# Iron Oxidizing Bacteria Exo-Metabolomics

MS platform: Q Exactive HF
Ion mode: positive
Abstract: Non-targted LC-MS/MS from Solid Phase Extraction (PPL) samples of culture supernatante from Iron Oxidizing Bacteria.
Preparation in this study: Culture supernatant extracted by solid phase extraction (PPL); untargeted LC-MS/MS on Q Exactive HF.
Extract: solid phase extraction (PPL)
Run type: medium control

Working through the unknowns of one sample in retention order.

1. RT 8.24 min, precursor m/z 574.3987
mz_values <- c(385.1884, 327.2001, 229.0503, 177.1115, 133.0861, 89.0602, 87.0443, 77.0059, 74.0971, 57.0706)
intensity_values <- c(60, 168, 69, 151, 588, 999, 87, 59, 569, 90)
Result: Low-mass fragments fit 133.0861 C6H13O3+, 89.0602 C4H9O2+, 87.0443 C4H7O2+, 74.0971 C4H12N+. No confident formula. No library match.

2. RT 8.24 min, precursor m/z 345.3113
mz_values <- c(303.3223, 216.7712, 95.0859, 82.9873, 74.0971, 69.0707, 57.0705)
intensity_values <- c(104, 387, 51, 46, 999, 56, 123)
ann <- c(NA, NA, "C7H11+", NA, "C4H12N+", "C5H9+", "C4H9+")
Result: Ion formula probably C19H41N2O3+.

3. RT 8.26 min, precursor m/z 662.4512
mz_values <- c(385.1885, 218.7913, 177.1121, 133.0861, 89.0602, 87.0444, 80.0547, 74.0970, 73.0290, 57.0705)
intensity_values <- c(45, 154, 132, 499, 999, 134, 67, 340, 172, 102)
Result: Low-mass fragments fit 133.0861 C6H13O3+, 89.0602 C4H9O2+, 87.0444 C4H7O2+, 74.0970 C4H12N+, 73.0290 C3H5O2+, 57.0705 C4H9+. No confident formula. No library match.

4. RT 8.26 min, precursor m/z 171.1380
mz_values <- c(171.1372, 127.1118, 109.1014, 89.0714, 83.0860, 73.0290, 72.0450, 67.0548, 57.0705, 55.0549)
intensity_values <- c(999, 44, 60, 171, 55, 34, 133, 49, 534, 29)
ann <- c("C10H19O2+ precursor", "C8H15O+", "C8H13+", NA, "C6H11+", "C3H5O2+", NA, "C5H7+", "C4H9+", "C4H7+")
Result: [M+H-H2O]+ of C10H20O3; best candidate, uncertain: 2-hydroxyethyl octanoate, CCCCCCCC(=O)OCCO.
Candidates for C10H20O3 [M+H-H2O]+, with the chance of each: 0.53 2-hydroxyethyl octanoate, CCCCCCCC(=O)OCCO; 0.47 something else

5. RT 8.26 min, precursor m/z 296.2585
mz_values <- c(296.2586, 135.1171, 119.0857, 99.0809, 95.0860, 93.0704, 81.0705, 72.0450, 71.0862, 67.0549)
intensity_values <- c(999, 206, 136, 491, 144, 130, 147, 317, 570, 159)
ann <- c("C18H34NO2+ precursor", "C10H15+", "C9H11+", "C6H11O+", "C7H11+", "C7H9+", "C6H9+", "C3H6NO+", "C5H11+", "C5H7+")
Result: Ion formula probably C18H34NO2+. A better scan would help confirm this.

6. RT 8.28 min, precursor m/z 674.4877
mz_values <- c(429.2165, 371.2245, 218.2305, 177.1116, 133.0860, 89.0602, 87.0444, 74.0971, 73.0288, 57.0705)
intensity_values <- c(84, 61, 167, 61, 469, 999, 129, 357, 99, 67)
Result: Low-mass fragments fit 133.0860 C6H13O3+, 89.0602 C4H9O2+, 87.0444 C4H7O2+, 74.0971 C4H12N+, 73.0288 C3H5O2+, 57.0705 C4H9+. No confident formula. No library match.

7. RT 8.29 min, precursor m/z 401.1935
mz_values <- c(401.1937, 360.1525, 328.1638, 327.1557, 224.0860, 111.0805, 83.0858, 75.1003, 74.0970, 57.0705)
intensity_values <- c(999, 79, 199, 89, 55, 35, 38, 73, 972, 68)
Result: Ion formula C21H30NaO6+; adduct and structure open. This ion alone may not settle the call.

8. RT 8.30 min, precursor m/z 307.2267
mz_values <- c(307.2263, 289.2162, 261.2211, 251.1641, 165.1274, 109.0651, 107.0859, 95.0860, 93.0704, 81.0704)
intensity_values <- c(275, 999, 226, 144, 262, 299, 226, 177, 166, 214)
ann <- c("C19H31O3+ precursor", NA, NA, "C15H23O3+", "C11H17O+", "C7H9O+", "C8H11+", "C7H11+", "C7H9+", "C6H9+")
Result: Ion formula C19H31O3+; adduct and structure open.
Candidates for C19H30O3 [M+H]+, with the chance of each: 0.17 9-(3-methyl-5-pentylfuran-2-yl)non-8-enoic acid, CCCCCc1cc(C)c(C=CCCCCCCC(=O)O)o1; 0.83 something else

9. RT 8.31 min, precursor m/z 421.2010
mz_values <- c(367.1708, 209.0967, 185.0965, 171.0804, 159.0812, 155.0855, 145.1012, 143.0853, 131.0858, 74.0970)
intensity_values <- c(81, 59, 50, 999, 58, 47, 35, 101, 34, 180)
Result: Low-mass fragments fit 74.0970 C4H12N+. No confident formula. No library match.

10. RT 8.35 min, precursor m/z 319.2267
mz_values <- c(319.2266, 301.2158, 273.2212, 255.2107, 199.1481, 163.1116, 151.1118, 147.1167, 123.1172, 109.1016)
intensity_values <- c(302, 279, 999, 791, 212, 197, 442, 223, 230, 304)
ann <- c("C20H31O3+ precursor", NA, NA, "C19H27+", "C15H19+", "C11H15O+", "C10H15O+", "C11H15+", "C9H15+", "C8H13+")
Result: Ion C20H31O3+, likely [M+H]+ of C20H30O3; structure open.
Candidates, with the chance of each: 0.12 Isosteviol, CC12CCC3C(CCC4C(C)(C(=O)O)CCCC34C)(CC1=O)C2 as [M+H]+; 0.09 Steviol, C=C1CC23CCC4C(C)(C(=O)O)CCCC4(C)C2CCC1(O)C3 as [M+H]+; 0.07 C=C1CCC2C(C)(C(=O)O)CCCC2(C)C1CCC(=CCO)CO as [M+H-H2O]+; 0.05 CC(C)C1=CC2(O)CCC3C(C)(C)CCCC34C(=O)OC24CC1 as [M+H]+; 0.67 something else

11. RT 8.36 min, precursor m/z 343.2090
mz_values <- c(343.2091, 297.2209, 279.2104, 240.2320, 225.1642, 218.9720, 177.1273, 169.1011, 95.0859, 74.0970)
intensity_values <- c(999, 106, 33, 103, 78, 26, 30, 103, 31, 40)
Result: Ion formula C16H32NaO6+; adduct and structure open. This ion alone may not settle the call.

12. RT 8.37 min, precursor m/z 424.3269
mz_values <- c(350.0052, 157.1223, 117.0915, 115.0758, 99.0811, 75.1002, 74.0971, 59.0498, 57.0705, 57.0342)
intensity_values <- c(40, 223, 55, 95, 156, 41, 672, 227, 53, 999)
ann <- c(NA, "C9H17O2+", "C6H13O2+", "C6H11O2+", "C6H11O+", NA, NA, "C3H7O+", "C4H9+", "C3H5O+")
Result: Ion formula probably C21H46NO7+.

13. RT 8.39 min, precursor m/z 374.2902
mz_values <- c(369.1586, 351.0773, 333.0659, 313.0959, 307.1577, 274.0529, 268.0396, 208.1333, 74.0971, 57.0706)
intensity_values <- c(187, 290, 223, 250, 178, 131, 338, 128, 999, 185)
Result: Ion formula probably C20H40NO5+. Some main peaks are unassigned, so the spectrum may be mixed.

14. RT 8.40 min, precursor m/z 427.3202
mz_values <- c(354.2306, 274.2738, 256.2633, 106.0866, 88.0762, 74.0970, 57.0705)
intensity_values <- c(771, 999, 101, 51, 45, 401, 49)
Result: Low-mass fragments fit 106.0866 C4H12NO2+, 74.0970 C4H12N+. No confident formula. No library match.

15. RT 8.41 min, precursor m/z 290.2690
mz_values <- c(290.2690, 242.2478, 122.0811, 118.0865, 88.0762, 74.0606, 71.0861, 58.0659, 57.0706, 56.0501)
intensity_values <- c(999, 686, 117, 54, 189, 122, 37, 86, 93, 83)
ann <- c("C16H36NO3+ precursor", "C15H32NO+", "C4H12NO3+", "C5H12NO2+", "C4H10NO+", "C3H8NO+", "C5H11+", "C3H8N+", "C4H9+", "C3H6N+")
Result: Tentatively N,N-bis(2-hydroxyethyl)dodecan-1-amine oxide, CCCCCCCCCCCC[N+]([O-])(CCO)CCO or a related isomer (C16H35NO3, [M+H]+).
Candidates for C16H35NO3 [M+H]+, with the chance of each: 0.31 N,N-bis(2-hydroxyethyl)dodecan-1-amine oxide, CCCCCCCCCCCC[N+]([O-])(CCO)CCO; 0.69 something else

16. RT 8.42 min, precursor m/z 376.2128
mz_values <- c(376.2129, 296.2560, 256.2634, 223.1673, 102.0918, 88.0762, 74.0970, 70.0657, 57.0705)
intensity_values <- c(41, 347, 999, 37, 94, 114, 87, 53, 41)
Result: Ion formula probably C16H35NNaO5S+. This ion alone may not settle the call.

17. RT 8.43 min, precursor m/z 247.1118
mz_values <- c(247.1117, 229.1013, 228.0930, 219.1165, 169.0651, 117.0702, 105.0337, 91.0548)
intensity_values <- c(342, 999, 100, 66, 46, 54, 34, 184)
ann <- c("C18H15O+ precursor", "C18H13+", NA, NA, "C12H9O+", "C9H9+", NA, "C7H7+")
Result: Ion C18H15O+, likely [M+H]+ of C18H14O; structure open.

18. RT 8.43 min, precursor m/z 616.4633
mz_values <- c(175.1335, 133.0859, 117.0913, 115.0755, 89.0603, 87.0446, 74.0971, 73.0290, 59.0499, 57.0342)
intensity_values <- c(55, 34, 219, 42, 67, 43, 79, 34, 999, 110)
ann <- c("C9H19O3+", NA, "C6H13O2+", "C6H11O2+", "C4H9O2+", "C4H7O2+", NA, NA, "C3H7O+", "C3H5O+")
Result: [M+NH4]+ of C30H62O11, probably PPG (10), CC(O)COC(C)COC(C)COC(C)COC(C)COC(C)COC(C)COC(C)COC(C)COC(C)CO.
Candidates for C30H62O11 [M+NH4]+, with the chance of each: 0.80 PPG (10), CC(O)COC(C)COC(C)COC(C)COC(C)COC(C)COC(C)COC(C)COC(C)COC(C)CO; 0.06 CC(O)COC(C)COC(C)COC(C)COC(C)COCC(C)OCC(C)OCC(C)OCC(C)OCC(C)O; 0.14 something else

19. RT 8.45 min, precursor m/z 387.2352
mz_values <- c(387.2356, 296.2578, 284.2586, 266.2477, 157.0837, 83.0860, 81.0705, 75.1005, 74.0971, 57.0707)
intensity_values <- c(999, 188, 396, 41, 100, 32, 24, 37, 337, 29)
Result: Low-mass fragments fit 83.0860 C6H11+, 81.0705 C6H9+, 74.0971 C4H12N+. No confident formula. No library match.

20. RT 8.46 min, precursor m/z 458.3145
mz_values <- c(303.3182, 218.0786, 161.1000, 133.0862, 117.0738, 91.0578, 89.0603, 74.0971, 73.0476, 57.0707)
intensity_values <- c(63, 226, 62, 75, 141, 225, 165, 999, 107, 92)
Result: Low-mass fragments fit 133.0862 C6H13O3+, 89.0603 C4H9O2+, 74.0971 C4H12N+. No confident formula. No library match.

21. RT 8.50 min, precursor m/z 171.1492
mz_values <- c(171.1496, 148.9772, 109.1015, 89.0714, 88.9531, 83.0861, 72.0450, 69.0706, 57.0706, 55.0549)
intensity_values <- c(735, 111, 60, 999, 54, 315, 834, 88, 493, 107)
ann <- c("C9H19N2O+ precursor", NA, "C8H13+", "C3H9N2O+", NA, "C6H11+", "C3H6NO+", "C5H9+", "C4H9+", "C4H7+")
Result: Ion C9H19N2O+, likely [M+H]+ of C9H18N2O; structure open.
Candidates for C9H18N2O [M+H]+, with the chance of each: 0.48 3-Cyclohexyl-1,1-dimethylurea, CN(C)C(=O)NC1CCCCC1; 0.52 something else

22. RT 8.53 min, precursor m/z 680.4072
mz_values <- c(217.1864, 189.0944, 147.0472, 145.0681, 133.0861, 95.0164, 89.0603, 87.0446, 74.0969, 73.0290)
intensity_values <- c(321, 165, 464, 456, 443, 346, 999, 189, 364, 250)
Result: Low-mass fragments fit 133.0861 C6H13O3+, 89.0603 C4H9O2+, 87.0446 C4H7O2+, 74.0969 C4H12N+, 73.0290 C3H5O2+. No confident formula. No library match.

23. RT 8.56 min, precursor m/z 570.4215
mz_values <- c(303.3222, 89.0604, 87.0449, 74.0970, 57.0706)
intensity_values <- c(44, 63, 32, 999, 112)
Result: Formula candidates: C28H60NO10+, score 0.58. Under C28H60NO10+: peaks explained: 89.0604 C4H9O2+, 57.0706 C4H9+. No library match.

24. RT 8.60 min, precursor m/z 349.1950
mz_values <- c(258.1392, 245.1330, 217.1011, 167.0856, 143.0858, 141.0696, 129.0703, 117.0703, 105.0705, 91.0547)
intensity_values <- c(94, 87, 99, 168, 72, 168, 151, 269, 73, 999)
ann <- c(NA, "C19H17+", "C17H13+", "C13H11+", "C11H11+", "C11H9+", "C10H9+", "C9H9+", "C8H9+", "C7H7+")
Result: Ion formula probably C27H25+.

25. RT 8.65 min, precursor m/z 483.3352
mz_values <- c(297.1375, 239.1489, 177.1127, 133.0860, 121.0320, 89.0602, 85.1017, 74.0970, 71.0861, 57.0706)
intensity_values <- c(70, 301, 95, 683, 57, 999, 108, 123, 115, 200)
ann <- c("C12H25O6S+", "C10H23O6+", NA, NA, "C4H9O2S+", NA, "C6H13+", NA, "C5H11+", "C4H9+")
Result: Ion formula probably C24H51O7S+.

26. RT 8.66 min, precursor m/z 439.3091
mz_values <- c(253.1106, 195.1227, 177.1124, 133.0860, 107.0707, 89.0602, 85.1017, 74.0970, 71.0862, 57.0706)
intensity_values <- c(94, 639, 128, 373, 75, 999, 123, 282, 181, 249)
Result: Low-mass fragments fit 133.0860 C6H13O3+, 107.0707 C4H11O3+, 89.0602 C4H9O2+, 85.1017 C6H13+, 74.0970 C4H12N+, 71.0862 C5H11+. No confident formula. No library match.

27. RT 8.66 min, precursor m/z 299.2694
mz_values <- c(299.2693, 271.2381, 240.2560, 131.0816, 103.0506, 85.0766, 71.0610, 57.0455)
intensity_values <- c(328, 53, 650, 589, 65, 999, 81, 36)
ann <- c("C17H35N2O2+ precursor", "C15H31N2O2+", NA, "C5H11N2O2+", "C3H7N2O2+", "C4H9N2+", "C3H7N2+", NA)
Result: Ion C17H35N2O2+, likely [M+H]+ of C17H34N2O2; structure open.

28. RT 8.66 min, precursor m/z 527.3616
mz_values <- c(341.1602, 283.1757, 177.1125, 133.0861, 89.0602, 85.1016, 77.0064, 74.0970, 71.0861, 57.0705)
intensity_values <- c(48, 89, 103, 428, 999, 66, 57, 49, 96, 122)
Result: Low-mass fragments fit 133.0861 C6H13O3+, 89.0602 C4H9O2+, 85.1016 C6H13+, 71.0861 C5H11+, 57.0705 C4H9+. Formula candidates: C26H55O8S+, score 0.10. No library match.

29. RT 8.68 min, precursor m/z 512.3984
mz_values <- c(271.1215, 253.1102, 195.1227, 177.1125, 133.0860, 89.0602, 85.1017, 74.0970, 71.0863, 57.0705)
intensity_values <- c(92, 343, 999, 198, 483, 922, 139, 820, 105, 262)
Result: Low-mass fragments fit 133.0860 C6H13O3+, 89.0602 C4H9O2+, 85.1017 C6H13+, 74.0970 C4H12N+, 57.0705 C4H9+. No confident formula. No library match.

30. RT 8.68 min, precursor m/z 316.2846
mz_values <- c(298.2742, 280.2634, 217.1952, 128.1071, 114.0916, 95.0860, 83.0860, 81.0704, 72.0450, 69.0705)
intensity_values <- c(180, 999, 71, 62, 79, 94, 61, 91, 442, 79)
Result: Ion formula C18H38NO3+; adduct and structure open.

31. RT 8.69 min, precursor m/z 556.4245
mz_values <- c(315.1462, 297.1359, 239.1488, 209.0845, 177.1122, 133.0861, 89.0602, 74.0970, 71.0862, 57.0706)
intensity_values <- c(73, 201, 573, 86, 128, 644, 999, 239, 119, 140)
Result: Low-mass fragments fit 133.0861 C6H13O3+, 89.0602 C4H9O2+, 74.0970 C4H12N+, 71.0862 C5H11+. No confident formula. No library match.

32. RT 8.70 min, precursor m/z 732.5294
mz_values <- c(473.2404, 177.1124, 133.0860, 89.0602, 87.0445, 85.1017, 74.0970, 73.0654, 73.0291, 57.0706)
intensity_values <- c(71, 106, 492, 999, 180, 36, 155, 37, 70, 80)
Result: Low-mass fragments fit 133.0860 C6H13O3+, 89.0602 C4H9O2+, 87.0445 C4H7O2+, 74.0970 C4H12N+, 73.0291 C3H5O2+. No confident formula. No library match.

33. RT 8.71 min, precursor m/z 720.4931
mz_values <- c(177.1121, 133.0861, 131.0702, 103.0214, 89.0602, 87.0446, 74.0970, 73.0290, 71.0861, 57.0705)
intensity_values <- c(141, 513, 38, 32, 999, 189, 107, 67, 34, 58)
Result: Low-mass fragments fit 133.0861 C6H13O3+, 89.0602 C4H9O2+, 87.0446 C4H7O2+, 74.0970 C4H12N+, 73.0290 C3H5O2+, 57.0705 C4H9+. No confident formula. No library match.

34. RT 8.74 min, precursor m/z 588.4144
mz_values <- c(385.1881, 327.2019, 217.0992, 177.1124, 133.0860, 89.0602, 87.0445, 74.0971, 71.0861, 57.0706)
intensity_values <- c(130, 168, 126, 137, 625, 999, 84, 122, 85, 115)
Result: Low-mass fragments fit 133.0860 C6H13O3+, 89.0602 C4H9O2+, 87.0445 C4H7O2+, 74.0971 C4H12N+, 71.0861 C5H11+. No confident formula. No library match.
